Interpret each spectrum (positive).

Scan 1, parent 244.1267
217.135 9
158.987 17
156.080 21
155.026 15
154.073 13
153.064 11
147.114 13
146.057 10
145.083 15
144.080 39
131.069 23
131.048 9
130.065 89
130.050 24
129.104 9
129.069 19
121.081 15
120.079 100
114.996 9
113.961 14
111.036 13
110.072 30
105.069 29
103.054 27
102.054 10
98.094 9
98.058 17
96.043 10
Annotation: Neutral losses: C3H9NO2 to 153.064. Fragments with one fitting formula: 102.054 C4H8NO2+, 98.094 C6H12N+. Ranked ion formulas (unconfirmed): C10H18N3O4+ (score 0.24, explains 69%). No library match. It comes off at 149 s.

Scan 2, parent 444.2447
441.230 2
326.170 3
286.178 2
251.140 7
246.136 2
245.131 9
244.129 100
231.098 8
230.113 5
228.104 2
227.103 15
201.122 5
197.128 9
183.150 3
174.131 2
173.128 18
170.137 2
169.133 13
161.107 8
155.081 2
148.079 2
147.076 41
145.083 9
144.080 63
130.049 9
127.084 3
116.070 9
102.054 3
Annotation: Ion formula probably C19H34N5O7+. A better scan would help confirm this. (p = 0.70). It comes off at 109 s.
Peak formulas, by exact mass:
  116.070 = C5H10NO2+
  130.049 = C5H8NO3+
  144.080 = C10H10N+
  147.076 = C5H11N2O3+
  161.107 = C10H13N2+
  169.133 = C9H17N2O+
  173.128 = C8H17N2O2+
  197.128 = C10H17N2O2+
  201.122 = C9H17N2O3+
  230.113 = C9H16N3O4+

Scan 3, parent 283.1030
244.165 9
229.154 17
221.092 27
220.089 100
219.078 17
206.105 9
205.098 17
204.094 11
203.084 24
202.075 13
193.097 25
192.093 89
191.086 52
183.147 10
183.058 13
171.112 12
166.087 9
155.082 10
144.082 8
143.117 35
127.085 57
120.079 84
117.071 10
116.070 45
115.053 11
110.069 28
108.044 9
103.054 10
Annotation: The ion is C14H16N2NaO3+. Another ion of the same compound would help confirm this. It comes off at 143 s.

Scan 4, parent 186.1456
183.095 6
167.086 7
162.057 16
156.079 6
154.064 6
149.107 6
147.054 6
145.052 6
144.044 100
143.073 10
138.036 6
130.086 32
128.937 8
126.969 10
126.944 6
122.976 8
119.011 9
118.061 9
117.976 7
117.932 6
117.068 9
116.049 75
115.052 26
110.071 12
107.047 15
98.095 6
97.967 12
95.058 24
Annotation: Fragments with one fitting formula: 98.095 C6H12N+. No formula scored well. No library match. It comes off at 116 s.

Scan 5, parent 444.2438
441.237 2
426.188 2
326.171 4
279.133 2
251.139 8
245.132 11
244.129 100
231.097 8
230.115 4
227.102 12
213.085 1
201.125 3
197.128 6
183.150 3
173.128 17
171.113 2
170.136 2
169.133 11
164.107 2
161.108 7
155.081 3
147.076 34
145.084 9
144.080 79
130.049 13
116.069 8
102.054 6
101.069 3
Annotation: Ion C19H34N5O7+, likely [M+H]+ of C19H33N5O7; structure open. A better scan would help confirm this. (p = 0.85). It comes off at 114 s.
Peak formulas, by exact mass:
  102.054 = C4H8NO2+
  116.069 = C5H10NO2+
  130.049 = C5H8NO3+
  144.080 = C10H10N+
  147.076 = C5H11N2O3+
  161.108 = C10H13N2+
  169.133 = C9H17N2O+
  173.128 = C8H17N2O2+
  197.128 = C10H17N2O2+
  227.102 = C10H15N2O4+
  230.115 = C14H16NO2+

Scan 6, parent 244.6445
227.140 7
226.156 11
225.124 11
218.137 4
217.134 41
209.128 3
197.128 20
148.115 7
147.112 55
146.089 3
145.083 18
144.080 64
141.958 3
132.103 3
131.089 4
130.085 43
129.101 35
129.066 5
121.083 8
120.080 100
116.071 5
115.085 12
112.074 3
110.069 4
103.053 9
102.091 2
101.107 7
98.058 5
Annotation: No formula scored well. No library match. It comes off at 103 s.

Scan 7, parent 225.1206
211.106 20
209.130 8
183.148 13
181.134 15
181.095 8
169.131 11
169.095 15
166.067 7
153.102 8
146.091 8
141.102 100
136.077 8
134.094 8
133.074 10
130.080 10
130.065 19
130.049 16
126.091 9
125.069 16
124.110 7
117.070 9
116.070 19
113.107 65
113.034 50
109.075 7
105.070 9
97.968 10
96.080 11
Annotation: Ion formula probably C11H17N2O3+. (p = 0.68). It comes off at 113 s.
Peak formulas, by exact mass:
  96.080 = C6H10N+
  105.070 = C8H9+
  109.075 = C6H9N2+
  113.034 = C4H5N2O2+
  113.107 = C6H13N2+
  116.070 = C5H10NO2+
  117.070 = C9H9+
  124.110 = C8H14N+
  125.069 = C6H9N2O+
  126.091 = C7H12NO+ (C4H5NO2 lost)
  130.049 = C5H8NO3+ (C6H9N lost)
  130.065 = C9H8N+ (C2H9NO3 lost)
  133.074 = C8H9N2+ (C3H8O3 lost)
  134.094 = C9H12N+ (C2H5NO3 lost)
  136.077 = C8H10NO+ (C3H7NO2 lost)
  141.102 = C7H13N2O+ (C4H4O2 lost)
  153.102 = C8H13N2O+ (C3H4O2 lost)
  169.095 = C8H13N2O2+ (C3H4O lost)
  169.131 = C9H17N2O+ (C2O2 lost)
  181.095 = C9H13N2O2+ (C2H4O lost)
  181.134 = C10H17N2O+ (CO2 lost)
  211.106 = C10H15N2O3+ (CH2 lost)

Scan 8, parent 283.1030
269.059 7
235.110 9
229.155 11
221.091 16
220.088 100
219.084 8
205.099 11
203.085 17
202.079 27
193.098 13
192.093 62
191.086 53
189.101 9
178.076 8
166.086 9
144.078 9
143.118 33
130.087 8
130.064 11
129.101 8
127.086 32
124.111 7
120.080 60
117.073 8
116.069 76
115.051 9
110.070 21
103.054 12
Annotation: The ion is C14H16N2NaO3+. Another ion of the same compound would help confirm this. It comes off at 141 s.

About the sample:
Sample origin: Photorhabdus or Xenorhabdus
Instrument: impact
Preparation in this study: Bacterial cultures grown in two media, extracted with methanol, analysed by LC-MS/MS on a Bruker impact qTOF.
This injection: extract: methanol; method: Bruker impact qTOF LC-MS/MS; material: bacterial culture extract
Dataset: PhotoXeno Thai screen
